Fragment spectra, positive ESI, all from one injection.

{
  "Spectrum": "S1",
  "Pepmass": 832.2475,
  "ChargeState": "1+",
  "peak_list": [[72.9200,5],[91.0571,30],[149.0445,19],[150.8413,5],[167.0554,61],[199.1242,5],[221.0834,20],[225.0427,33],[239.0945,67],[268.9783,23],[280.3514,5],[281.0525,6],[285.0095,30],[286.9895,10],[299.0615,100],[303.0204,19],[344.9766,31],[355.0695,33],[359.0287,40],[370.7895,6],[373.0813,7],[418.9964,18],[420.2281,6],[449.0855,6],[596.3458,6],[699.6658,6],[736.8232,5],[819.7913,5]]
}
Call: Likely siloxane background ion. Retention 23.1 min.

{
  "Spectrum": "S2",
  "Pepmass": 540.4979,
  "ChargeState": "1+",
  "peak_list": [[119.0850,6,"C9H11+"],[121.1000,5,"C9H13+"],[123.1167,6,"C9H15+"],[133.1009,18,"C10H13+"],[135.1169,29,"C10H15+"],[149.0958,3],[161.1314,5,"C12H17+"],[175.1479,70,"C13H19+"],[193.1585,100,"C13H21O+"],[201.1631,6,"C15H21+"],[205.1218,10,"C13H17O2+"],[219.1736,5,"C15H23O+"],[235.1112,5],[275.2773,4],[286.0315,3],[290.9400,3],[521.7556,4]]
}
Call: C33H66NO4+; most likely C33H62O4 as [M+NH4]+. No structure assigned. Retention 21.9 min.

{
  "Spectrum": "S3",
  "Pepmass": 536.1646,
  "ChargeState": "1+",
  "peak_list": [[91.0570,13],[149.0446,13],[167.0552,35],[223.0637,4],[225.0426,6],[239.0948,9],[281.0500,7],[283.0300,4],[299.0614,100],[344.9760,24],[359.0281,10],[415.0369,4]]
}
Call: Likely siloxane background ion. Retention 24.0 min.

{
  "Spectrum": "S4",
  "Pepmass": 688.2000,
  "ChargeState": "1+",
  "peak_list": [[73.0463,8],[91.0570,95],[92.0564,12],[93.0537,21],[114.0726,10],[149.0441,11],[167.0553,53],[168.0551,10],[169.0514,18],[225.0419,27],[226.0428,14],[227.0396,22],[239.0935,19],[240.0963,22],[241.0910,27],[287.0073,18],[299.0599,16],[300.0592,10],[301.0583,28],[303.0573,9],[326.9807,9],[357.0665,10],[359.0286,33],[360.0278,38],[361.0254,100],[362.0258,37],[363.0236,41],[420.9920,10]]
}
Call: Low-mass fragments fit 168.0551 C10H6N3+, 149.0441 C5H9O5+. Retention 24.6 min.

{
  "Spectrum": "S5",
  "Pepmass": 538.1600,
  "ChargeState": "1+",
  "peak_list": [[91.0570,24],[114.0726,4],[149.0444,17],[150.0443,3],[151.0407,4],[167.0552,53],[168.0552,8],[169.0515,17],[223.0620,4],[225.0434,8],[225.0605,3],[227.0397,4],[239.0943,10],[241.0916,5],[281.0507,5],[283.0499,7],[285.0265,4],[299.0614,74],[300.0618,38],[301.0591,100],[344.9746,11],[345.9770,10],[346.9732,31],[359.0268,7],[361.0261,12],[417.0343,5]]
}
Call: Low-mass fragments fit 168.0552 C10H6N3+, 149.0444 C5H9O5+. Retention 24.0 min.

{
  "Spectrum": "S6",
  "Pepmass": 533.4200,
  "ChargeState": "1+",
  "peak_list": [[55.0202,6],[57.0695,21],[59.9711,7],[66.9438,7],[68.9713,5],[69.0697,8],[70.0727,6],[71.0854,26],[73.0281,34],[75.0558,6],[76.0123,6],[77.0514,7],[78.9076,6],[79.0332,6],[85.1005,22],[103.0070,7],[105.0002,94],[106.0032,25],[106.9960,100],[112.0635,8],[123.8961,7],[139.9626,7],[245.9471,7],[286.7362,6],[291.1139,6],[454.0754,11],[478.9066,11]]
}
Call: Low-mass fragments fit 85.1005 C6H13+, 73.0281 C3H5O2+, 71.0854 C5H11+, 69.0697 C5H9+, 57.0695 C4H9+. Retention 23.1 min.

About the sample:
Source given for the study: environmental samples
Mass spectrometer: Q Exactive
Preparation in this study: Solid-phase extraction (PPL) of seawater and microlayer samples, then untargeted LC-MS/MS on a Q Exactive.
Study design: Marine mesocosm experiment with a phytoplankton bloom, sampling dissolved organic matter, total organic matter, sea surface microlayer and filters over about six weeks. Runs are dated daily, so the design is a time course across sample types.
Extract: solid-phase extraction (PPL)
Material: filter
Setting: seaspray mesocosm
Title: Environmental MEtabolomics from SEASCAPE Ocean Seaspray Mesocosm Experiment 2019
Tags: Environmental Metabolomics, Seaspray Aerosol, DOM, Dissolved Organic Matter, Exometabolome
